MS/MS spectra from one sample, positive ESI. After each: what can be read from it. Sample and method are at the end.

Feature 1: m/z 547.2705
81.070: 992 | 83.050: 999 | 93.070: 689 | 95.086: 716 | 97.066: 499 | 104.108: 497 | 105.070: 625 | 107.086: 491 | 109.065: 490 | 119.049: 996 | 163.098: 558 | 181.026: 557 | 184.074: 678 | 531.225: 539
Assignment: Fragments with one fitting formula: 163.098 C8H11N4+, 109.065 C7H9O+, 107.086 C8H11+, 105.070 C8H9+, 97.066 C6H9O+, 95.086 C7H11+, 93.070 C7H9+, 83.050 C5H7O+, 81.070 C6H9+. No formula scored well. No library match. tR 11.1 min.

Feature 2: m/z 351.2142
79.055: 91 C6H7+ | 81.071: 184 C6H9+ | 93.070: 132 C7H9+ | 95.086: 180 C7H11+ | 97.065: 118 C6H9O+ | 105.070: 103 C8H9+ | 107.086: 101 C8H11+ | 109.102: 144 C8H13+ | 119.086: 91 C9H11+ | 121.101: 115 C9H13+ | 123.042: 89 C5H8NaO2+ | 123.081: 102 C8H11O+ | 151.112: 137 C10H15O+ | 351.215: 999 C18H32NaO5+ (precursor)
Assignment: Likely formula C18H32O5 ([M+Na]+, ion C18H32NaO5+). Estimated probability 0.81. tR 10.9 min.

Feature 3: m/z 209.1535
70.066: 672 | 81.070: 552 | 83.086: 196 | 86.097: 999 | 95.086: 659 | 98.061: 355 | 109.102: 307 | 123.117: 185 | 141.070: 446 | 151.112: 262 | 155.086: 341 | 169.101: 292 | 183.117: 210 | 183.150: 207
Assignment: Fragments with one fitting formula: 151.112 C10H15O+, 123.117 C9H15+, 109.102 C8H13+, 95.086 C7H11+, 86.097 C5H12N+, 83.086 C6H11+, 81.070 C6H9+. Often a marker: 86.097 (leucine or isoleucine immonium); isomers are possible. No formula scored well. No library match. tR 11.0 min.

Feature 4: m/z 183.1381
81.071: 434 C6H9+ loss of C5H10O2 | 95.086: 488 C7H11+ loss of C4H8O2 | 109.102: 256 C8H13+ loss of C3H6O2 | 113.060: 288 C6H9O2+ loss of C5H10 | 113.964: 750 | 118.968: 999 | 123.081: 353 C8H11O+ loss of C3H8O | 123.117: 266 C9H15+ loss of C2H4O2 | 125.096: 192 C8H13O+ loss of C3H6O | 127.076: 379 C7H11O2+ loss of C4H8 | 131.974: 461 | 137.133: 264 C10H17+ loss of CH2O2 | 141.983: 251 | 183.139: 308 C11H19O2+ (precursor)
Assignment: Likely formula C11H18O2 ([M+H]+, ion C11H19O2+). Estimated probability 0.72. tR 11.0 min.

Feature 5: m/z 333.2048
81.034: 193 C5H5O+ | 81.071: 338 C6H9+ | 91.055: 190 C7H7+ | 93.070: 206 C7H9+ | 95.086: 398 C7H11+ | 98.985: 999 | 105.070: 196 C8H9+ | 107.086: 257 C8H11+ | 109.101: 262 C8H13+ | 119.086: 225 C9H11+ | 121.101: 226 C9H13+ | 123.081: 256 C8H11O+ | 299.201: 195 | 317.212: 215
Assignment: Best ion formula, uncertain: C20H29O4+. Estimated probability 0.89. tR 11.0 min.

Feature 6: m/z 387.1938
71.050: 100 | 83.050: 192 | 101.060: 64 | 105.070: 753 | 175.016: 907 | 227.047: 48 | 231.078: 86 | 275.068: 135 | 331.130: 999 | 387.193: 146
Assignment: Fragments with one fitting formula: 105.070 C8H9+, 101.060 C5H9O2+, 83.050 C5H7O+, 71.050 C4H7O+. Candidate ion formulas, none certain: C19H32O6P+, score 0.12. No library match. tR 11.1 min.

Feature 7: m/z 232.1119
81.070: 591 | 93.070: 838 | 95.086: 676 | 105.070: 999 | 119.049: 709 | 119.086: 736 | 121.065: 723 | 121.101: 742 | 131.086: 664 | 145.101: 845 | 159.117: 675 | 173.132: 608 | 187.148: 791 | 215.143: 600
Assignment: Candidate ion formulas, none certain: C17H14N+, score 0.63. Under C17H14N+: peaks explained: 105.070 C8H9+, 93.070 C7H9+. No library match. tR 11.0 min.

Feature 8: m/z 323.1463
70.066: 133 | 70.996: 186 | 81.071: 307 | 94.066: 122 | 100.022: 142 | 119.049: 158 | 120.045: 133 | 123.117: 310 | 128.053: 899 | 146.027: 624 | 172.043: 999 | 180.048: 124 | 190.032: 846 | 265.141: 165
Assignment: Fragments with one fitting formula: 123.117 C9H15+, 94.066 C6H8N+, 81.071 C6H9+, 70.066 C4H8N+. No formula scored well. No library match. tR 11.0 min.

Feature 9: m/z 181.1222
81.071: 66 C6H9+ loss of C5H8O2 | 83.050: 74 C5H7O+ loss of C6H10O | 93.070: 94 C7H9+ loss of C4H8O2 | 95.086: 130 C7H11+ loss of C4H6O2 | 107.086: 112 C8H11+ loss of C3H6O2 | 111.081: 225 C7H11O+ loss of C4H6O | 116.972: 240 | 119.086: 55 C9H11+ loss of C2H6O2 | 121.101: 86 C9H13+ loss of C2H4O2 | 123.081: 91 C8H11O+ loss of C3H6O | 135.117: 201 C10H15+ loss of CH2O2 | 139.988: 67 | 153.127: 126 C10H17O+ loss of CO | 181.122: 999 C11H17O2+ (precursor)
Assignment: Likely formula C11H16O2 ([M+H]+, ion C11H17O2+). Estimated probability 0.87. tR 11.1 min.

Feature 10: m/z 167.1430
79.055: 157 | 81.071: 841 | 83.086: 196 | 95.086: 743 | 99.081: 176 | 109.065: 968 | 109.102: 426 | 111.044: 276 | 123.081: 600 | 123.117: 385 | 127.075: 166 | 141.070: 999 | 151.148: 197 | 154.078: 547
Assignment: Precursor loses C5H8 to 99.081. Fragments with one fitting formula: 151.148 C11H19+, 123.117 C9H15+, 123.081 C8H11O+, 109.102 C8H13+, 109.065 C7H9O+, 99.081 C6H11O+, 95.086 C7H11+, 83.086 C6H11+, 81.071 C6H9+, 79.055 C6H7+. No formula scored well. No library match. tR 11.0 min.

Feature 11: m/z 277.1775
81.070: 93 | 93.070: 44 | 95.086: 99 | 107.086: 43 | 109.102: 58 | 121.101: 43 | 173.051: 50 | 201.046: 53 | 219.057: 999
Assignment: Best ion formula, uncertain: C15H26NaO3+. Some main peaks are unassigned, so the spectrum may be mixed. tR 11.0 min.

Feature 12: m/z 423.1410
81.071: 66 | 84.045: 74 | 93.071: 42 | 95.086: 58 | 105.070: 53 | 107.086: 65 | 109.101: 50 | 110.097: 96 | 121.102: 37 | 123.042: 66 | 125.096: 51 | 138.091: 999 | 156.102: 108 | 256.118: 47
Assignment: The ion is C22H24NaO7+. This scan alone may not settle the call. Some main peaks are unassigned, so the spectrum may be mixed. tR 11.1 min.

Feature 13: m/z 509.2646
81.071: 848 C6H9+ | 93.070: 704 C7H9+ | 95.086: 799 C7H11+ | 100.040: 999 C4H6NO2+ | 107.086: 640 C8H11+ | 119.086: 602 C9H11+ | 121.101: 596 C9H13+ | 138.055: 594 C7H8NO2+ | 144.029: 902 C5H6NO4+ | 182.044: 771 C8H8NO4+ | 267.174: 810 C19H23O+ | 390.206: 742 C22H30O6+• | 418.201: 780 | 436.211: 983
Assignment: Best ion formula, uncertain: C29H37N2O6+. Estimated probability 0.59. tR 11.0 min.
Structure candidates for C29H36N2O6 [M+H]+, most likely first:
  Clifednamide B, CC(=O)C1C(C)CC2C1C=CC1C3CC=CC(=O)NCCC(O)C4NC(=O)C(=C(O)C=CC3CC12)C4=O: 0.14
  Clifednamide J, CC(O)C1C(C)CC2C3C=CC=CC(O)=C4C(=O)NC(C4=O)C(O)CCNC(=O)C=CC=CC3C=CC21: 0.04
  not listed: 0.82

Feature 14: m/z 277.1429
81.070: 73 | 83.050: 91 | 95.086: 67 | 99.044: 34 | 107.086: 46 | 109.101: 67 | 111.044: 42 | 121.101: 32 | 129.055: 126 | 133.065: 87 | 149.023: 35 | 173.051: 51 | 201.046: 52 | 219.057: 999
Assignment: Fragments with one fitting formula: 129.055 C6H9O3+, 109.101 C8H13+, 95.086 C7H11+, 83.050 C5H7O+, 81.070 C6H9+. No formula scored well. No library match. tR 11.2 min.

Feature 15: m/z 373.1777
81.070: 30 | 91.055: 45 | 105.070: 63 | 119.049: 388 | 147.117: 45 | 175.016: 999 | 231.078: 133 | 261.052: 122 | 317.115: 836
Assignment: Precursor loses C4H8 to 317.115. Fragments with one fitting formula: 105.070 C8H9+. Candidate ion formulas, none certain: C18H30O6P+, score 0.41. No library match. tR 11.0 min.

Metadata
Study organism: Streptomyces
Mass spectrometer: Q Exactive
Extract: methanol
Study: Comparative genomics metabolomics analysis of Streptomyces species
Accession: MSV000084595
